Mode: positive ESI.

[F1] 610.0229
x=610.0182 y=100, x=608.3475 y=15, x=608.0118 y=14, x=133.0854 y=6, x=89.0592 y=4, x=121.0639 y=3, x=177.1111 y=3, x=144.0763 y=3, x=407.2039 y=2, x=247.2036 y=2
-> Fragments with one fitting formula: 144.0763 C5H10N3O2+, 89.0592 C4H9O2+. Often a marker: 89.0592 (polyethylene glycol unit); isomers are possible. No formula scored well. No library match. Observed at 6.6 min.

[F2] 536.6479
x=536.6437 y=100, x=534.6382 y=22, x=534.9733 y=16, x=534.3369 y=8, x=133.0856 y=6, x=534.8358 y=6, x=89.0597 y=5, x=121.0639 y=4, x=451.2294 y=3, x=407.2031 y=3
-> Likely inorganic or metal-containing ion. This scan alone may not settle the call. Estimated probability 0.70. Observed at 6.7 min.

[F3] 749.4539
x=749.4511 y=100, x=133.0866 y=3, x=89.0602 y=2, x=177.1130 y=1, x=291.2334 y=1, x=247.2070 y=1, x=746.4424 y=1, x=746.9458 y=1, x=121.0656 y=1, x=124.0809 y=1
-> Fragments with one fitting formula: 133.0866 C6H13O3+, 121.0656 C8H9O+, 89.0602 C4H9O2+. Often a marker: 133.0866 (polyethylene glycol unit), 89.0602 (polyethylene glycol unit); isomers are possible. Candidate ion formulas, none certain: C34H69O17+ 0.16. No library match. Observed at 6.7 min.

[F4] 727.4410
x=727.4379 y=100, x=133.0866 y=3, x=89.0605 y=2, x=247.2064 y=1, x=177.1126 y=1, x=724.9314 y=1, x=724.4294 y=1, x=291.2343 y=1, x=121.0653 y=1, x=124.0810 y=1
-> Fragments with one fitting formula: 133.0866 C6H13O3+, 89.0605 C4H9O2+. Often a marker: 133.0866 (polyethylene glycol unit), 89.0605 (polyethylene glycol unit); isomers are possible. No formula scored well. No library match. Observed at 6.7 min.

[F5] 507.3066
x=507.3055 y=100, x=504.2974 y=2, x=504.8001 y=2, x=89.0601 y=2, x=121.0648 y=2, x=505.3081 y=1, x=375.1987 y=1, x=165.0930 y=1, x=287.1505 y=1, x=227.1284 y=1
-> Fragments with one fitting formula: 89.0601 C4H9O2+. Often a marker: 89.0601 (polyethylene glycol unit); isomers are possible. No formula scored well. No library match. Observed at 6.8 min.

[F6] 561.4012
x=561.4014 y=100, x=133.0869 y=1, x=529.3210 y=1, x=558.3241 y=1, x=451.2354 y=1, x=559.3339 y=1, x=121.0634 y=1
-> Ion formula probably C28H58NaO9+. This scan alone may not settle the call. Observed at 6.9 min.

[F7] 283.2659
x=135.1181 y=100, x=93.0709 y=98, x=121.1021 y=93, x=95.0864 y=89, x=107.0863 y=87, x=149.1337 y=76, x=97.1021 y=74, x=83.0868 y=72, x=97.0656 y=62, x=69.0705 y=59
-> C18H35O2+; most likely C18H34O2 as [M+H]+. No structure assigned. Class: Fatty Acyls. Estimated probability 0.86. Observed at 7.0 min.
Peaks: 69.0705 C5H9+; 93.0709 C7H9+; 95.0864 C7H11+; 97.0656 C6H9O+; 97.1021 C7H13+; 107.0863 C8H11+; 121.1021 C9H13+; 135.1181 C10H15+; 149.1337 C11H17+

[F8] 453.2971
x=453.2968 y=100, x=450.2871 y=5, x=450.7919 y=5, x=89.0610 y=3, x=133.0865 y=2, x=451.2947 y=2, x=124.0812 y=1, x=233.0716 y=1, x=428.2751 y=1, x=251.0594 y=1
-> Fragments with one fitting formula: 133.0865 C6H13O3+, 89.0610 C4H9O2+. Often a marker: 133.0865 (polyethylene glycol unit), 89.0610 (polyethylene glycol unit); isomers are possible. No formula scored well. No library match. Observed at 7.0 min.

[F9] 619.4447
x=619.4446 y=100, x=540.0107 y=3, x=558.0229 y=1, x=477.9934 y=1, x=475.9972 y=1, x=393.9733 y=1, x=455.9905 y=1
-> Ion formula probably C31H64NaO10+. This ion alone may not settle the call. Observed at 7.0 min.

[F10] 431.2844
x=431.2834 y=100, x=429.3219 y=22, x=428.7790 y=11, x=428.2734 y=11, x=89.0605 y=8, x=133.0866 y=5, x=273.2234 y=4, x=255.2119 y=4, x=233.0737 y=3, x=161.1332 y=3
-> Fragments with one fitting formula: 161.1332 C12H17+, 133.0866 C6H13O3+, 89.0605 C4H9O2+. Often a marker: 133.0866 (polyethylene glycol unit), 89.0605 (polyethylene glycol unit); isomers are possible. No formula scored well. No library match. Observed at 7.0 min.

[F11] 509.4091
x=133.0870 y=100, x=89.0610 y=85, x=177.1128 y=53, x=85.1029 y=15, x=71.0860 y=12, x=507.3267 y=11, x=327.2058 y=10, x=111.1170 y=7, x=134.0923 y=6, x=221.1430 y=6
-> Ion formula probably C27H57O8+. Estimated probability 0.52. Observed at 7.1 min.
Peaks: 71.0860 C5H11+; 111.1170 C8H15+
Ranked candidates for C27H56O8 [M+H]+: 0.21 CCCCCCCCCCCCCOCCOCCOCCOCCOCCOCCOCCO; 0.04 CC(C)CCCCCCCCCCOCCOCCOCCOCCOCCOCCOCCO; 0.75 not listed

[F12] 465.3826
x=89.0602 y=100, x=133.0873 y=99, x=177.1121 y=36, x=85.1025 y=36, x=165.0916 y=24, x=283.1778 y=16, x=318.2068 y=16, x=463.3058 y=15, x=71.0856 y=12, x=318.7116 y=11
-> Ion formula probably C25H53O7+. This scan alone may not settle the call. Observed at 7.2 min.

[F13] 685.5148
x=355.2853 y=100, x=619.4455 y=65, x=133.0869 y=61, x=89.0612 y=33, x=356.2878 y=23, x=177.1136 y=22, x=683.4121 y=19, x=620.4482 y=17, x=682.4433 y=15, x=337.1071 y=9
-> Fragments with one fitting formula: 133.0869 C6H13O3+. Often a marker: 133.0869 (polyethylene glycol unit); isomers are possible. No formula scored well. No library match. Observed at 7.2 min.

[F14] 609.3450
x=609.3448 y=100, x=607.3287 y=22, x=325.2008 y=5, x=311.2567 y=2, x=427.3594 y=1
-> Ion formula probably C34H50NaO8+. Observed at 7.2 min.

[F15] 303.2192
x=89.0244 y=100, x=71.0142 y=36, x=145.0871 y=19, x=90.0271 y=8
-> Tentatively dibutyl 2-butoxybutanedioate, CCCCOC(=O)CC(OCCCC)C(=O)OCCCC (C16H30O5, [M+H]+). Estimated probability 0.59. Observed at 7.3 min.
Peaks: 89.0244 C3H5O3+; 145.0871 C7H13O3+
Ranked candidates for C16H30O5 [M+H]+: 0.59 dibutyl 2-butoxybutanedioate, CCCCOC(=O)CC(OCCCC)C(=O)OCCCC; 0.09 bis(2-methylpropyl) 2-(2-methylpropoxy)butanedioate, CC(C)COC(=O)CC(OCC(C)C)C(=O)OCC(C)C; 0.32 not listed

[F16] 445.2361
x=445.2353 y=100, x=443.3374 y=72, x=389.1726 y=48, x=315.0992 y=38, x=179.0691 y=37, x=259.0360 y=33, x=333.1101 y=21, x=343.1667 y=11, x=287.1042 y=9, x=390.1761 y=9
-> Ion formula probably C20H39NaO7P+. Estimated probability 0.90. Observed at 7.3 min.
Peaks: 179.0691 C8H12NaO3+; 259.0360 C8H13NaO6P+; 287.1042 C11H21NaO5P+; 315.0992 C12H21NaO6P+; 333.1101 C12H23NaO7P+; 389.1726 C16H31NaO7P+ loss of C4H8; 445.2353 C20H39NaO7P+ precursor

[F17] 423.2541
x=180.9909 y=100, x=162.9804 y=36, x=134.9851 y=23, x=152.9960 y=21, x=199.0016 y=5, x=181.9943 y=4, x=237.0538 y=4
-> Tentatively dibutyl 2-dibutoxyphosphorylbutanedioate, CCCCOC(=O)CC(C(=O)OCCCC)P(=O)(OCCCC)OCCCC (C20H39O7P, [M+H]+). Class: Organic phosphonic acids and derivatives. Estimated probability 0.64. Observed at 7.3 min.
Peaks: 134.9851 C3H4O4P+; 152.9960 C3H6O5P+; 162.9804 C4H4O5P+; 180.9909 C4H6O6P+; 237.0538 C8H14O6P+
Ranked candidates for C20H39O7P [M+H]+: 0.64 dibutyl 2-dibutoxyphosphorylbutanedioate, CCCCOC(=O)CC(C(=O)OCCCC)P(=O)(OCCCC)OCCCC; 0.36 not listed

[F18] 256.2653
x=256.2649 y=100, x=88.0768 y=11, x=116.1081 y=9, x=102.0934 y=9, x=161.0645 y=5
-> C16H34NO+; most likely C16H33NO as [M+H]+. No structure assigned. Estimated probability 0.84. Observed at 7.6 min.
Peaks: 88.0768 C4H10NO+; 116.1081 C6H14NO+; 256.2649 C16H34NO+ precursor
Ranked candidates for C16H33NO [M+H]+: 0.33 Palmitamide, CCCCCCCCCCCCCCCC(N)=O; 0.67 not listed

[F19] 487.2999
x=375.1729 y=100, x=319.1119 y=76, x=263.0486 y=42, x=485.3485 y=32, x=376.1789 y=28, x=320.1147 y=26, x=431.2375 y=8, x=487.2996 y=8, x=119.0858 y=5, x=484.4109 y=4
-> Tentatively CC(C)(C)c1cc2c(c(C(C)(C)C)c1)OP(=O)(O)Oc1c(cc(C(C)(C)C)cc1C(C)(C)C)C2 (C29H43O4P, [M+H]+). Estimated probability 0.57. Observed at 7.6 min.
Peaks: 119.0858 C9H11+; 319.1119 C17H20O4P+; 375.1729 C21H28O4P+; 431.2375 C25H36O4P+ loss of C4H8; 487.2996 C29H44O4P+ precursor
Ranked candidates for C29H43O4P [M+H]+: 0.57 CC(C)(C)c1cc2c(c(C(C)(C)C)c1)OP(=O)(O)Oc1c(cc(C(C)(C)C)cc1C(C)(C)C)C2; 0.43 not listed

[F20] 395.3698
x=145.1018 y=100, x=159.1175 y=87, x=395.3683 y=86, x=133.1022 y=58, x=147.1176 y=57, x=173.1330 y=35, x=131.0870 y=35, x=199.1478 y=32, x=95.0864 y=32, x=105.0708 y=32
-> C29H47+; most likely C29H50O2 as [M+H-2H2O]+. No structure assigned. Class: Steroids and steroid derivatives. Estimated probability 0.90. Observed at 7.7 min.
Peaks: 95.0864 C7H11+; 105.0708 C8H9+; 133.1022 C10H13+; 145.1018 C11H13+; 147.1176 C11H15+; 159.1175 C12H15+; 173.1330 C13H17+; 199.1478 C15H19+; 395.3683 C29H47+ precursor

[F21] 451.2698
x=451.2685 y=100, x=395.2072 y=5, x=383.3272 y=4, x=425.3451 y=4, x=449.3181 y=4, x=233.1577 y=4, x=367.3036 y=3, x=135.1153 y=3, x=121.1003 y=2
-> Ion formula probably C25H39O7+. This scan alone may not settle the call. Observed at 7.7 min.

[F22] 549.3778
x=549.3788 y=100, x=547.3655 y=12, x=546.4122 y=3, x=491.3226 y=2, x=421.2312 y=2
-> Ion formula probably C32H53O7+. Observed at 7.8 min.

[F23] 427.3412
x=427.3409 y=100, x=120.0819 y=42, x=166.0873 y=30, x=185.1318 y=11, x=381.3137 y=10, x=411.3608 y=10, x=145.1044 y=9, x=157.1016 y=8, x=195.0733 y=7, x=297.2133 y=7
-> Fragments with one fitting formula: 157.1016 C12H13+, 120.0819 C8H10N+. Often a marker: 120.0819 (phenylalanine immonium); isomers are possible. No formula scored well. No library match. Observed at 7.8 min.

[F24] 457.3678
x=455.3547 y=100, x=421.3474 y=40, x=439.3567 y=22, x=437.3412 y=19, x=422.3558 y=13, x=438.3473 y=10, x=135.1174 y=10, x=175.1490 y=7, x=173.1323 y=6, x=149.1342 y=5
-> Ion formula probably C30H49O3+. This scan alone may not settle the call. Observed at 7.8 min.

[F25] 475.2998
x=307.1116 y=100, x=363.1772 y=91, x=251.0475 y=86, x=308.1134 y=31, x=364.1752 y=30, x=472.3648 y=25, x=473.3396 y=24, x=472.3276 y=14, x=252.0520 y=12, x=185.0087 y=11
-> Composition C28H44O4P+; not identified further. This scan alone may not settle the call. Much of the strong signal is not assigned to this ion. Observed at 7.9 min.

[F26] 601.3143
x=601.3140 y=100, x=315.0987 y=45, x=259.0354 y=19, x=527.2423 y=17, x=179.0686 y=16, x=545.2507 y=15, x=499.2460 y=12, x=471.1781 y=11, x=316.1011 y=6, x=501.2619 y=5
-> Ion formula probably C28H51NaO10P+. This scan alone may not settle the call. Estimated probability 0.81. Observed at 8.0 min.
Peaks: 179.0686 C8H12NaO3+; 471.1781 C20H33NaO9P+; 527.2423 C24H41NaO9P+ loss of C4H10O; 545.2507 C24H43NaO10P+ loss of C4H8; 601.3140 C28H51NaO10P+ precursor

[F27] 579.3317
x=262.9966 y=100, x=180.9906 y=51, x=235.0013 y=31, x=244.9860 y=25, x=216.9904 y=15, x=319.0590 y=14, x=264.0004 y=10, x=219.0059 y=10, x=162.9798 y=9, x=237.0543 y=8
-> Ion formula probably C28H52O10P+. Observed at 8.0 min.

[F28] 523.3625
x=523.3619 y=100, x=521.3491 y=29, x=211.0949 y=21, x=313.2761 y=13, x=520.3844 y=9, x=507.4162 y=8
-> Ion formula probably C28H52NaO7+. This scan alone may not settle the call. Observed at 8.3 min.

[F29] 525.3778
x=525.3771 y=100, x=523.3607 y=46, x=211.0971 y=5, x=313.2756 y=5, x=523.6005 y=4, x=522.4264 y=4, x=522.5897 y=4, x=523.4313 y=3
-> C28H54NaO7+; most likely C28H54O7 as [M+Na]+. No structure assigned. Observed at 8.3 min.

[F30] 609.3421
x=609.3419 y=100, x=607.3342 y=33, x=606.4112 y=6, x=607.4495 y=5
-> Likely siloxane background ion. This scan alone may not settle the call. Estimated probability 0.93. Observed at 8.7 min.

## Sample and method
Sample origin: Homo sapiens
Acquired on: maXis
Sample metadata: treatment: before probiotic supplement; clinical group: pregnant; material: rectal swab; method: C18 RP-UHPLC, positive, Bruker maXis Impact
Title: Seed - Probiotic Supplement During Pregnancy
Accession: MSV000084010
